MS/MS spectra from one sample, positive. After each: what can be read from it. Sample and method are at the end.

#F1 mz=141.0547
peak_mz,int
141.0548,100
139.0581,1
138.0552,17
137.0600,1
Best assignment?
Ion formula probably C7H9O3+.

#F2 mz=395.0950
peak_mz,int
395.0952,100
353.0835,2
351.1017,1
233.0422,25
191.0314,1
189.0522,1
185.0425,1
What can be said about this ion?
Precursor loses C6H10O5 to 233.0422. C16H20NaO10+; most likely C16H20O10 as [M+Na]+. No structure assigned.
Structure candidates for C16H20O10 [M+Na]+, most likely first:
COC(=O)c1cc(OC2OC(CO)C(O)C(O)C2O)cc(C(=O)OC)c1, p=13%
Deacetylasperuloside, O=C1OC2C=C(CO)C3C(OC4OC(CO)C(O)C(O)C4O)OC=C1C23, p=6%
C=CC1C(OC2OC(CO)C(O)C(O)C2O)OC=C2C(=O)OC(=O)CC21, p=6%
none of these, p=75%

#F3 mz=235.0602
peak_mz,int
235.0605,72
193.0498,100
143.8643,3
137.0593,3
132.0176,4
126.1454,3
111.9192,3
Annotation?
Precursor loses C2H2O to 193.0498. C12H11O5+; most likely C12H10O5 as [M+H]+. No structure assigned.
Structure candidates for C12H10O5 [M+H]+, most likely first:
(7-hydroxy-4-methyl-2-oxochromen-3-yl) acetate, CC(=O)Oc1c(C)c2ccc(O)cc2oc1=O, p=9%
Scopoletin acetate, COc1cc2ccc(=O)oc2cc1OC(C)=O, p=4%
none of these, p=87%

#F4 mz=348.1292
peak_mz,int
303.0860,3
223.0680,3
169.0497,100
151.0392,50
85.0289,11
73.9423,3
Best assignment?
Ion formula probably C14H22NO9+.
Structure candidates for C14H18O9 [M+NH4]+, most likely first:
Cc1c(OC2OC(CO)C(O)C(O)C2O)cc(O)cc1C(=O)O, p=9%
2-Hydroxy-3-methoxybenzoic acid glucose ester, COc1cccc(C(=O)OC2OC(CO)C(O)C(O)C2O)c1O, p=5%
none of these, p=86%

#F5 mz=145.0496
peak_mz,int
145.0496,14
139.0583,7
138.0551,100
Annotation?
Ion formula C6H9O4+; adduct and structure open. This scan alone may not settle the call. Much of the strong signal is not assigned to this ion.

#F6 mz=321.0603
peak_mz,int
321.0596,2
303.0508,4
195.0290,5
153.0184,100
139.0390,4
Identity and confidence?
[M+H]+ of C15H12O8; a weak lead is Dihydromyricetin, O=C1c2c(O)cc(O)cc2OC(c2cc(O)c(O)c(O)c2)C1O or something close to it.
Structure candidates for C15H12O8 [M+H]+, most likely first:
Dihydromyricetin, O=C1c2c(O)cc(O)cc2OC(c2cc(O)c(O)c(O)c2)C1O, p=30%
O=C(CC(=O)c1c(O)cc(O)cc1O)c1cc(O)c(O)c(O)c1 (in silico), p=10%
O=C1c2c(O)cc(O)cc2OC(c2c(O)cc(O)cc2O)C1O, p=5%
none of these, p=55%

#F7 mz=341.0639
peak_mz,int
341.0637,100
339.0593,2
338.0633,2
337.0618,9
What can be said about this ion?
Reads as siloxane background ion. This scan alone may not settle the call.

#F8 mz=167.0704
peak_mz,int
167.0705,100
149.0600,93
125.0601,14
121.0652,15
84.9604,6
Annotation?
Precursor loses H2O to 149.0600, C2H2O to 125.0601, CH2O2 to 121.0652. [M+H]+ of C9H10O3, probably Paeonol, COc1ccc(C(C)=O)c(O)c1.
Structure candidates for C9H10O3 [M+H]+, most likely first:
Paeonol, COc1ccc(C(C)=O)c(O)c1, p=77%
2'-Hydroxy-5'-methoxyacetophenone, COc1ccc(O)c(C(C)=O)c1, p=5%
COc1cccc(O)c1C(C)=O, p=3%
none of these, p=15%
